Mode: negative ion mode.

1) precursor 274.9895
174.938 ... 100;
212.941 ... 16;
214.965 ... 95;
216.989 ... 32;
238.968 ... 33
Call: Reads as inorganic or metal-containing ion. A better scan would help confirm this. Elutes at 250 s. Collision energy 30.

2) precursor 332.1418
41.998 ... 6 CNO-;
85.068 ... 17;
109.044 ... 39 C7H6F-;
110.026 ... 39;
130.090 ... 100;
135.024 ... 11;
153.037 ... 69 C8H6FO2- (loss of C9H13N3O);
266.113 ... 60 C16H13FN3- (loss of CH6O3)
Call: Best ion formula, uncertain: C17H19FN3O3-. A better scan would help confirm this. Elutes at 251 s. Collision energy 30.

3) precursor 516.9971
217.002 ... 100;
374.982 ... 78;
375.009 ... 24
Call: Reads as metal adduct ion. Elutes at 251 s. Collision energy 30.

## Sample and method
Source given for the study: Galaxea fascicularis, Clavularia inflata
MS platform: ABI Sciex 6600 TripleTOF
Material: whole coral holobiont
Treatment: heat stress (33 °C)
Time: 72 h
Method: HILIC, negative mode
This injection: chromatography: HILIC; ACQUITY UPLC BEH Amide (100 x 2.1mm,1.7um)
Project: Lineage-Specific Thermal Tolerance Mechanisms in Stony and Soft Corals: Insights from Photophysiology and Metabolomics
